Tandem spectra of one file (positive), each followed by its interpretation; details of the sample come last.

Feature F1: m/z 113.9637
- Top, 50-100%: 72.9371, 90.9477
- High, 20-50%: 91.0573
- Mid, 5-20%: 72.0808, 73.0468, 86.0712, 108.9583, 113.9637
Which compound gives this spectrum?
Reads as iron adduct ion (FeC2H4NO+). Estimated probability 0.97. It comes off at 7.7 min.

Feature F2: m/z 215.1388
- Top, 50-100%: 116.0705 [C5H10NO2+ (C5H9NO lost)]
- High, 20-50%: 72.0808 [C4H10N+]
- Mid, 5-20%: 215.1389 [C10H19N2O3+ precursor]
- Low, 0-5%: 70.0651 [C4H8N+]
Annotation?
Likely Valylproline, CC(C)C(N)C(=O)N1CCCC1C(=O)O or a close isomer (C10H18N2O3, [M+H]+). Class: Carboxylic acids and derivatives. Estimated probability 0.77. It comes off at 7.2 min.
Possible structures for C10H18N2O3 [M+H]+ (probability): Valylproline, CC(C)C(N)C(=O)N1CCCC1C(=O)O (0.77); other (0.23)

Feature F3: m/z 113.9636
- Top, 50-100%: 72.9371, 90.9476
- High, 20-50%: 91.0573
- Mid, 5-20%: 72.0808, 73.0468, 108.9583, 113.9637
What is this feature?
Reads as iron adduct ion (FeC2H4NO+). Estimated probability 0.97. It comes off at 7.2 min.

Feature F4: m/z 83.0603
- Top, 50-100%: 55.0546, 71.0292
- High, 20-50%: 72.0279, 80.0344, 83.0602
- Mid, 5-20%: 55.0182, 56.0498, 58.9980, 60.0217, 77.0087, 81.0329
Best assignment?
Ion C4H7N2+, likely [M+H]+ of C4H6N2; structure open. It comes off at 7.8 min.

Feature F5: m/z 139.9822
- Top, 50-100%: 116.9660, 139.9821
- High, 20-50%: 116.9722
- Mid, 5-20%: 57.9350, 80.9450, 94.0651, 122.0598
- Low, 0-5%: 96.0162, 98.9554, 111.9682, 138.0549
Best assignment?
Reads as inorganic or metal-containing ion. Estimated probability 0.80. It comes off at 7.4 min.

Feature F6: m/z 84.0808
- Top, 50-100%: 56.0498 [C3H6N+ (C2H4 lost)]
- High, 20-50%: 84.0808 [C5H10N+ precursor]
- Mid, 5-20%: 60.9433
Which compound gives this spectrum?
Composition C5H10N+; not identified further. This scan alone may not settle the call. Estimated probability 0.98. It comes off at 7.5 min.
Possible structures for C5H11NO [M+H-H2O]+ (probability): Prolinol, OCC1CCCN1 (0.08); piperidin-4-ol, OC1CCNCC1 (0.03); other (0.89)

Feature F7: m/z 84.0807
- Top, 50-100%: 56.0498 [C3H6N+ (C2H4 lost)], 84.0808 [C5H10N+ precursor]
- Mid, 5-20%: 56.9241
Which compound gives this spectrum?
Ion C5H10N+, likely [M+H]+ of C5H9N; structure open. This scan alone may not settle the call. Estimated probability 0.91. It comes off at 7.9 min.
Possible structures for C5H9N [M+H]+ (probability): Pentanenitrile, CCCCC#N (0.31); 2-Methylbutyronitrile, CCC(C)C#N (0.05); 1-methyl-1-azaspiro[2.2]pentane, CN1CC12CC2 (0.03); other (0.61)

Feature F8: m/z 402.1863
- Top, 50-100%: 126.0549 [C6H8NO2+], 186.0760 [C8H12NO4+], 204.0866 [C8H14NO5+]
- High, 20-50%: 138.0549 [C7H8NO2+], 144.0655 [C6H10NO3+]
- Mid, 5-20%: 60.0447 [C2H6NO+], 84.0443 [C4H6NO+], 168.0655 [C8H10NO3+], 199.1076 [C9H15N2O3+]
- Low, 0-5%: 98.0599 [C5H8NO+]
What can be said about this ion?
Ion C17H28N3O8+, likely [M+H]+ of C17H27N3O8; structure open. Class: Organooxygen compounds. Estimated probability 0.83. It comes off at 7.2 min.

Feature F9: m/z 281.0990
- Top, 50-100%: 136.0618 [C5H6N5+], 162.0410 [C6H4N5O+]
- Mid, 5-20%: 120.0654 [C4H10NO3+], 281.0990 [C10H13N6O4+ precursor]
Annotation?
[M+H]+ of C10H12N6O4; best candidate, uncertain: 3-hydroxy-2-(7H-purin-6-ylcarbamoylamino)butanoic acid, CC(O)C(NC(=O)Nc1ncnc2nc[nH]c12)C(=O)O. Estimated probability 0.66. It comes off at 7.8 min.
Possible structures for C10H12N6O4 [M+H]+ (probability): 3-hydroxy-2-(7H-purin-6-ylcarbamoylamino)butanoic acid, CC(O)C(NC(=O)Nc1ncnc2nc[nH]c12)C(=O)O (0.66); other (0.34)

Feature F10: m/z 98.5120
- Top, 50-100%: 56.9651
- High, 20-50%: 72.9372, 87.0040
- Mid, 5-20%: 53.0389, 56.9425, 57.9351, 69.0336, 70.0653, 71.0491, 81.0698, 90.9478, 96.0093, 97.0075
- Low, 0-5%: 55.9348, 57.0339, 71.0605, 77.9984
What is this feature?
Formula: undetermined. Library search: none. It comes off at 7.6 min.

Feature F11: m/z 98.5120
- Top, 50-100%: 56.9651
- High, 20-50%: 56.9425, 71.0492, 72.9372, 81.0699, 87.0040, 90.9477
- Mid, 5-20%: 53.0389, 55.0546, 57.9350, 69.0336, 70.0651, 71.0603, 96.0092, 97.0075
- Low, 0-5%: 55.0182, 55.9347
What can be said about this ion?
Formula: undetermined. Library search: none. It comes off at 7.2 min.

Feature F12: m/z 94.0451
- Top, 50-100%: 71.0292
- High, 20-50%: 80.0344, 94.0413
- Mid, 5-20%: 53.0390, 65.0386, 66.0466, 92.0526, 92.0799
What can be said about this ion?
Formula: undetermined. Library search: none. It comes off at 7.7 min.

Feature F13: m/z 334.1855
- Top, 50-100%: 334.1857 [C15H28NO7+ precursor]
- High, 20-50%: 85.0284 [C4H5O2+], 137.0597 [C8H9O2+]
- Mid, 5-20%: 60.0811 [C3H10N+], 145.0496 [C6H9O4+], 155.0704 [C8H11O3+], 173.0807 [C8H13O4+], 202.0698, 239.0911 [C12H15O5+ (C3H13NO2 lost)], 257.1017 [C12H17O6+ (C3H11NO lost)]
- Low, 0-5%: 109.0650 [C7H9O+], 113.0595 [C6H9O2+], 131.0700 [C6H11O3+], 144.1021 [C7H14NO2+], 171.0764, 211.0965, 217.0818
What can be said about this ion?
A weak lead: CAR 8:1;O3, C15H27NO7, [M+H]+. Estimated probability 0.65. It comes off at 7.6 min.

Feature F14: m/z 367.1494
- Top, 50-100%: 229.0969 [C13H13N2O2+], 230.0811 [C13H12NO3+], 247.1075 [C13H15N2O3+], 367.1498 [C17H23N2O7+ precursor]
- High, 20-50%: 144.0808 [C10H10N+], 188.0705 [C11H10NO2+], 202.0861 [C12H12NO2+], 332.1125 [C17H18NO6+ (H2O + NH3 lost)], 350.1232 [C17H20NO7+ (NH3 lost)]
- Mid, 5-20%: 156.0807 [C11H10N+], 205.0972 [C11H13N2O2+], 254.0808 [C15H12NO3+], 258.1125 [C15H16NO3+], 276.1227 [C15H18NO4+ (C2H5NO3 lost)], 284.0922 [C16H14NO4+ (CH9NO3 lost)], 314.1019 [C17H16NO5+ (2 H2O + NH3 lost)], 331.1283 [C17H19N2O5+ (2 H2O lost)], 349.1394 [C17H21N2O6+ (H2O lost)]
What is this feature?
Likely 1-beta-D-Glucopyranosyl-L-tryptophan, NC(Cc1cn(C2OC(CO)C(O)C(O)C2O)c2ccccc12)C(=O)O or a close isomer (C17H22N2O7, [M+H]+). Estimated probability 0.74. It comes off at 7.3 min.
Possible structures for C17H22N2O7 [M+H]+ (probability): Tryptophan 2-C-mannoside, NC(Cc1c(C2OC(CO)C(O)C(O)C2O)[nH]c2ccccc12)C(=O)O (0.30); O=C(O)C1Cc2c([nH]c3ccccc23)C(C(O)C(O)C(O)C(O)CO)N1 (0.12); 1-beta-D-Glucopyranosyl-L-tryptophan, NC(Cc1cn(C2OC(CO)C(O)C(O)C2O)c2ccccc12)C(=O)O (0.10); other (0.48)

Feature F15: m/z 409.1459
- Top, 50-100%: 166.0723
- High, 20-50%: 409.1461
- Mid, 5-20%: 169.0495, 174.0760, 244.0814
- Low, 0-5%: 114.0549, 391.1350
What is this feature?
Formula candidates: C16H21N6O7+ (100% of fragment height). If right, neutral C16H20N6O7, [M+H]+. Under C16H21N6O7+: fragment formulas: 391.1350 C16H19N6O6+, 244.0814 C10H14NO6+, 174.0760 C7H12NO4+, 169.0495 C8H9O4+, 166.0723 C6H8N5O+, 114.0549 C5H8NO2+. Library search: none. It comes off at 7.7 min.

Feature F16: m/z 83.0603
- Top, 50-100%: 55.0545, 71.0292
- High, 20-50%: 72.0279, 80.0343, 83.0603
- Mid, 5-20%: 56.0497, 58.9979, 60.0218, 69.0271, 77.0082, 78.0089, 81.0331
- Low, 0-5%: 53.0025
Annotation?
Ion C4H7N2+, likely [M+H]+ of C4H6N2; structure open. It comes off at 7.5 min.

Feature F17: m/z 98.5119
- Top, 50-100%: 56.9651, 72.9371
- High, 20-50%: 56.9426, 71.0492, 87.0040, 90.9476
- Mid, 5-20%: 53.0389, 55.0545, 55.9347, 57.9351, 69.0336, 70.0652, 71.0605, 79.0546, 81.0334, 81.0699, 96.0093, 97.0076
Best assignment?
Formula: undetermined. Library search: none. It comes off at 7.0 min.

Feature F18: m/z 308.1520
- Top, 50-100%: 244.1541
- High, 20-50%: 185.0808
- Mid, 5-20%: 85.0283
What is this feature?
Formula candidates: C13H26NO5S+ (79% of fragment height). If right, neutral C13H25NO5S, [M+H]+. Under C13H26NO5S+: fragment formulas: 244.1541 C12H22NO4+, 185.0808 C9H13O4+, 85.0283 C4H5O2+. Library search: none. It comes off at 7.3 min.

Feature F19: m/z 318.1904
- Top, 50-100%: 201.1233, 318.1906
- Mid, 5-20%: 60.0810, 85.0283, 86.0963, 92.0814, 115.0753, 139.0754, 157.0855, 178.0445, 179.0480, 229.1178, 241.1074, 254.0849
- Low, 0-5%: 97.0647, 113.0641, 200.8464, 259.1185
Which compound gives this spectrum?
Composition C15H28NO6+; not identified further. This scan alone may not settle the call. It comes off at 7.8 min.

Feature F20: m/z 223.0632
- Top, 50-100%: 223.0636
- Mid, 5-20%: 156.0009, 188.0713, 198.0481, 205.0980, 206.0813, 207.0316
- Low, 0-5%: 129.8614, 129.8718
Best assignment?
Reads as siloxane background ion. This scan alone may not settle the call. Estimated probability 0.93. It comes off at 7.0 min.

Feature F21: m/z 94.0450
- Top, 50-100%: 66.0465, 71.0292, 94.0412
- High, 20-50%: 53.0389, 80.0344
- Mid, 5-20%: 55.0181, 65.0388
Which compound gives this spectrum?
Formula: undetermined. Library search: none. It comes off at 7.0 min.

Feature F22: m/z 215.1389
- Top, 50-100%: 116.0706 [C5H10NO2+ (C5H9NO lost)]
- High, 20-50%: 72.0808 [C4H10N+]
- Mid, 5-20%: 70.0652 [C4H8N+], 215.1391 [C10H19N2O3+ precursor]
What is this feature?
Likely Valylproline, CC(C)C(N)C(=O)N1CCCC1C(=O)O or a close isomer (C10H18N2O3, [M+H]+). Class: Carboxylic acids and derivatives. Estimated probability 0.77. It comes off at 7.1 min.
Possible structures for C10H18N2O3 [M+H]+ (probability): Valylproline, CC(C)C(N)C(=O)N1CCCC1C(=O)O (0.77); other (0.23)

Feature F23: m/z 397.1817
- Top, 50-100%: 333.1838 [C15H29N2O4S+ (CH4OS lost)]
- High, 20-50%: 270.1935
- Mid, 5-20%: 84.0807 [C5H10N+], 187.0784 [C9H15O2S+], 269.1858 [C14H25N2O3+], 270.1515 [C14H24NO2S+], 397.1810 [C16H33N2O5S2+ precursor]
- Low, 0-5%: 206.1536 [C13H20NO+]
What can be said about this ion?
Tentative composition C16H33N2O5S2+. Estimated probability 0.75. It comes off at 7.0 min.

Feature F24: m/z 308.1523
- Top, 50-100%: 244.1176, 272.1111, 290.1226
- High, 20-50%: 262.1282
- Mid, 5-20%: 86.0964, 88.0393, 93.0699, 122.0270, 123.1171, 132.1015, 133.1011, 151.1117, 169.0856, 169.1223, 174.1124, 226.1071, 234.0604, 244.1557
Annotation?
Tentative composition C13H26NO5S+. This scan alone may not settle the call. Much of the strong signal is not assigned to this ion. It comes off at 7.0 min.

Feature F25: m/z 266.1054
- Top, 50-100%: 159.0474 [C7H11O2S+], 177.0579 [C7H13O3S+ (C3H7NO2 lost)]
- High, 20-50%: 127.0753 [C7H11O2+], 231.0686 [C10H15O4S+ (H2O + NH3 lost)], 241.0913
- Mid, 5-20%: 81.0699 [C6H9+], 109.0648 [C7H9O+], 126.0221 [C2H8NO3S+], 156.9976, 199.0440, 202.0893 [C9H16NO2S+ (CH2O2 + H2O lost)], 220.0633 [C8H14NO4S+ (C2H6O lost)], 243.1063, 248.0575, 248.0957 [C10H18NO4S+ (H2O lost)], 249.0857, 266.1023
- Low, 0-5%: 197.0295
Identity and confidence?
Tentative composition C10H20NO5S+. Estimated probability 0.55. It comes off at 7.0 min.

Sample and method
Species: Homo sapiens
Material: meconium
Method: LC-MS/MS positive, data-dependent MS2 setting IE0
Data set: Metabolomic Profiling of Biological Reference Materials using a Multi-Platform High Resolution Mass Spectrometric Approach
